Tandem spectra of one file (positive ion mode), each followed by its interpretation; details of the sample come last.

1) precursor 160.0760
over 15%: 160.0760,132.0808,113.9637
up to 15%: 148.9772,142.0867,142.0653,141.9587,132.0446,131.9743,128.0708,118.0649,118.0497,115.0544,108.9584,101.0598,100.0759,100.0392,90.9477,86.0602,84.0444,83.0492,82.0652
Small ions: 142.0653 C10H8N+, 132.0808 C9H10N+, 118.0649 C8H8N+, 115.0544 C9H7+, 82.0652 C5H8N+. Eluted at 44 s.

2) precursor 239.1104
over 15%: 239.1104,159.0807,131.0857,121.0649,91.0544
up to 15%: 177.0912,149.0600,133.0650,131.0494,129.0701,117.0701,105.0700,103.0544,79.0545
Small ions: 131.0857 C10H11+, 121.0649 C8H9O+, 105.0700 C8H9+, 103.0544 C8H7+, 91.0544 C7H7+. Commonly read as 91.0544 (benzyl or tropylium), though other structures fit. Eluted at 186 s.

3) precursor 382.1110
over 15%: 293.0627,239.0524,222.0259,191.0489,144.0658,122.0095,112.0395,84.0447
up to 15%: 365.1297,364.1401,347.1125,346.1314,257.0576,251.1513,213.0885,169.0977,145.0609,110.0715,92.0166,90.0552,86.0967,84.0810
Small ions: 145.0609 C5H9N2O3+, 144.0658 C6H10NO3+, 112.0395 C5H6NO2+, 110.0715 C5H8N3+, 86.0967 C5H12N+, 84.0447 C4H6NO+. Commonly read as 84.0447 (glutamate or glutamine fragment), though other structures fit. Eluted at 201 s.

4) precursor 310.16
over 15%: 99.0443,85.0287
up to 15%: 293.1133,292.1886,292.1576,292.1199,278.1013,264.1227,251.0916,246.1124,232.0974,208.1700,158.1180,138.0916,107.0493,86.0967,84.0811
Small ions: 107.0493 C7H7O+, 99.0443 C5H7O2+, 85.0287 C4H5O2+. Eluted at 204 s.

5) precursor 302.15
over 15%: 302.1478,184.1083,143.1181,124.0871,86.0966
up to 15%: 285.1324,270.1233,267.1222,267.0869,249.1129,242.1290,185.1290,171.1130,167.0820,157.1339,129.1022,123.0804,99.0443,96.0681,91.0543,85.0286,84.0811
Small ions: 167.0820 C8H11N2O2+, 143.1181 C7H15N2O+, 129.1022 C6H13N2O+, 124.0871 C6H10N3+, 123.0804 C8H11O+, 99.0443 C5H7O2+, 91.0543 C7H7+, 86.0966 C5H12N+, 85.0286 C4H5O2+, 84.0811 C5H10N+. Commonly read as 91.0543 (benzyl or tropylium), 86.0966 (leucine or isoleucine immonium), 84.0811 (lysine or pipecolate immonium), though other structures fit. Eluted at 207 s.

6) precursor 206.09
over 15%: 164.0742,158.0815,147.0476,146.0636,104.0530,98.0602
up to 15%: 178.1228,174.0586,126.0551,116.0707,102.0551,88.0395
Small ions: 158.0815 C7H12NO3+, 116.0707 C5H10NO2+, 98.0602 C5H8NO+, 88.0395 C3H6NO2+. Eluted at 234 s.

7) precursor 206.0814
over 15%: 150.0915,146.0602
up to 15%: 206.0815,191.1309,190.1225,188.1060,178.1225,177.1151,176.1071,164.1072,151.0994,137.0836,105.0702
Small ions: 150.0915 C9H12NO+. Eluted at 303 s.

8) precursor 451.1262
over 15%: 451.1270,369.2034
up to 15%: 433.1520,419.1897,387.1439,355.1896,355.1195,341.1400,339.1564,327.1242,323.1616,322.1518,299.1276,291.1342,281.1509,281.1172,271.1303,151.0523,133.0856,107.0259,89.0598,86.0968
Small ions: 133.0856 C6H13O3+, 89.0598 C4H9O2+, 86.0968 C5H12N+. Commonly read as 89.0598 (polyethylene glycol unit), though other structures fit. Eluted at 315 s.

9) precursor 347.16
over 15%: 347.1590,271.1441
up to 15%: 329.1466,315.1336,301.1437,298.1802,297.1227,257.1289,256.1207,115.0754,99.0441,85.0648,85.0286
Small ions: 85.0286 C4H5O2+. Eluted at 325 s.

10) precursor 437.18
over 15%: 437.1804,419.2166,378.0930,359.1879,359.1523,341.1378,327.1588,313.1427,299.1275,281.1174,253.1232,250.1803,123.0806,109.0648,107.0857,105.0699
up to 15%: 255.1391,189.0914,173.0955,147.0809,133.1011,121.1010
Small ions: 133.1011 C10H13+, 123.0806 C8H11O+, 121.1010 C9H13+, 109.0648 C7H9O+, 107.0857 C8H11+, 105.0699 C8H9+. Eluted at 420 s.

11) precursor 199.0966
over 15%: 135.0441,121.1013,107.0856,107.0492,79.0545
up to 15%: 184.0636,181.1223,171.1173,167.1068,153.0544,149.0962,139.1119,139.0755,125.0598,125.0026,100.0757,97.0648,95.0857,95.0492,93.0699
Small ions: 139.1119 C9H15O+, 139.0755 C8H11O2+, 125.0598 C7H9O2+, 121.1013 C9H13+, 107.0856 C8H11+, 107.0492 C7H7O+, 97.0648 C6H9O+, 95.0492 C6H7O+, 79.0545 C6H7+. Eluted at 435 s.

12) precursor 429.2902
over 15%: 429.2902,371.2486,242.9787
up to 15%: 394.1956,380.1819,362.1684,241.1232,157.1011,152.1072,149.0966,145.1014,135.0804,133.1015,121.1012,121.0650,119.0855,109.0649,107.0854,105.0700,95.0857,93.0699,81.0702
Small ions: 157.1011 C12H13+, 152.1072 C9H14NO+, 149.0966 C10H13O+, 145.1014 C11H13+, 135.0804 C9H11O+, 133.1015 C10H13+, 121.1012 C9H13+, 121.0650 C8H9O+, 119.0855 C9H11+, 109.0649 C7H9O+, 107.0854 C8H11+, 105.0700 C8H9+, 95.0857 C7H11+, 93.0699 C7H9+, 81.0702 C6H9+. Eluted at 436 s.

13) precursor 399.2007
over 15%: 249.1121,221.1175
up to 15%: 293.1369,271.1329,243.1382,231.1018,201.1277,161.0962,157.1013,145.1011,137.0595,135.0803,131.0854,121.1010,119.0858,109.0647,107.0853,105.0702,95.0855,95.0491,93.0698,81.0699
Unassigned. Eluted at 469 s.

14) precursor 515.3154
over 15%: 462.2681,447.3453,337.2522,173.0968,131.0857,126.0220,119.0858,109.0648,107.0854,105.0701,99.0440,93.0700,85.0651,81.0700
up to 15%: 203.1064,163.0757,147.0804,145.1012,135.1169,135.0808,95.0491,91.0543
Small ions: 145.1012 C11H13+, 135.1169 C10H15+, 135.0808 C9H11O+, 131.0857 C10H11+, 119.0858 C9H11+, 109.0648 C7H9O+, 107.0854 C8H11+, 105.0701 C8H9+, 99.0440 C5H7O2+, 95.0491 C6H7O+, 93.0700 C7H9+, 91.0543 C7H7+, 85.0651 C5H9O+, 81.0700 C6H9+. Eluted at 472 s.

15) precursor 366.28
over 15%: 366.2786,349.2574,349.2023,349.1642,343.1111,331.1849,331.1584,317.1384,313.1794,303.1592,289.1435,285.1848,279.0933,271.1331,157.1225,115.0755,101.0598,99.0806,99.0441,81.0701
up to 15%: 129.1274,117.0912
Small ions: 157.1225 C9H17O2+, 129.1274 C8H17O+, 117.0912 C6H13O2+, 115.0755 C6H11O2+, 101.0598 C5H9O2+, 99.0806 C6H11O+, 99.0441 C5H7O2+, 81.0701 C6H9+. Eluted at 503 s.

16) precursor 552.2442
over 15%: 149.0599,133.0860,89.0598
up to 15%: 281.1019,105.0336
Small ions: 133.0860 C6H13O3+, 89.0598 C4H9O2+. Commonly read as 133.0860 (polyethylene glycol unit), 89.0598 (polyethylene glycol unit), though other structures fit. Eluted at 525 s.

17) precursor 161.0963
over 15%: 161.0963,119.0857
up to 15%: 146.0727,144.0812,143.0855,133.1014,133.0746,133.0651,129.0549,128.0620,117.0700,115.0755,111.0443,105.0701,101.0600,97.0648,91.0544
Small ions: 143.0855 C11H11+, 133.1014 C10H13+, 119.0857 C9H11+, 117.0700 C9H9+, 105.0701 C8H9+, 91.0544 C7H7+. Commonly read as 91.0544 (benzyl or tropylium), though other structures fit. Eluted at 557 s.

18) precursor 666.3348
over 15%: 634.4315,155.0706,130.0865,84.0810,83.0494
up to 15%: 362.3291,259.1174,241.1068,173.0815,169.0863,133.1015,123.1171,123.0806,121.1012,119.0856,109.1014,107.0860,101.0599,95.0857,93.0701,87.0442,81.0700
Small ions: 169.0863 C9H13O3+, 155.0706 C8H11O3+, 130.0865 C6H12NO2+, 123.1171 C9H15+, 123.0806 C8H11O+, 101.0599 C5H9O2+, 87.0442 C4H7O2+, 84.0810 C5H10N+, 83.0494 C5H7O+, 81.0700 C6H9+. Commonly read as 84.0810 (lysine or pipecolate immonium), though other structures fit. Eluted at 592 s.

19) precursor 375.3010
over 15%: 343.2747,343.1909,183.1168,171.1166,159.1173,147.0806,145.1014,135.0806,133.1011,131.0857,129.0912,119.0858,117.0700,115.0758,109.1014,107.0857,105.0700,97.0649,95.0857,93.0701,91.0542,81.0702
Small ions: 171.1166 C13H15+, 159.1173 C12H15+, 145.1014 C11H13+, 135.0806 C9H11O+, 133.1011 C10H13+, 131.0857 C10H11+, 129.0912 C7H13O2+, 119.0858 C9H11+, 117.0700 C9H9+, 115.0758 C6H11O2+, 109.1014 C8H13+, 107.0857 C8H11+, 105.0700 C8H9+, 97.0649 C6H9O+, 95.0857 C7H11+, 93.0701 C7H9+, 91.0542 C7H7+, 81.0702 C6H9+. Commonly read as 91.0542 (benzyl or tropylium), though other structures fit. Eluted at 598 s.

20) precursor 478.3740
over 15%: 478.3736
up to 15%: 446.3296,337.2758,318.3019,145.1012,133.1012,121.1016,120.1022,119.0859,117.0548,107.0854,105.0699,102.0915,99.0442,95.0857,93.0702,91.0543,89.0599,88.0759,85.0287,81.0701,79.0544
Small ions: 145.1012 C11H13+, 133.1012 C10H13+, 121.1016 C9H13+, 120.1022 C5H14NO2+, 119.0859 C9H11+, 117.0548 C5H9O3+, 107.0854 C8H11+, 105.0699 C8H9+, 102.0915 C5H12NO+, 99.0442 C5H7O2+, 95.0857 C7H11+, 93.0702 C7H9+, 91.0543 C7H7+, 89.0599 C4H9O2+, 88.0759 C4H10NO+, 85.0287 C4H5O2+, 81.0701 C6H9+, 79.0544 C6H7+. Commonly read as 91.0543 (benzyl or tropylium), 89.0599 (polyethylene glycol unit), though other structures fit. Eluted at 599 s.

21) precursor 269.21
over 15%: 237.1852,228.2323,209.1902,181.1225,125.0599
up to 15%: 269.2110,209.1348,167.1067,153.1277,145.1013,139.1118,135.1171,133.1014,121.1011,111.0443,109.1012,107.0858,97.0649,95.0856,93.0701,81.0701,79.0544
Small ions: 153.1277 C10H17O+, 135.1171 C10H15+, 125.0599 C7H9O2+, 95.0856 C7H11+, 81.0701 C6H9+. Eluted at 636 s.

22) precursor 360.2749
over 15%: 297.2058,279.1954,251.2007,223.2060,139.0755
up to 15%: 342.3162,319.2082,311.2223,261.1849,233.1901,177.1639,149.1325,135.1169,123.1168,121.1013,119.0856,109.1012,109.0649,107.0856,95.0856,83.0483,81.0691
Small ions: 149.1325 C11H17+, 119.0856 C9H11+, 109.1012 C8H13+, 95.0856 C7H11+. Eluted at 639 s.

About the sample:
Source given for the study: environmental samples
MS platform: Q Exactive
Run details: material: reef seawater dissolved organic matter (PPL extract); setting: coral reef, Moorea; extract: solid-phase extraction (PPL)
Project: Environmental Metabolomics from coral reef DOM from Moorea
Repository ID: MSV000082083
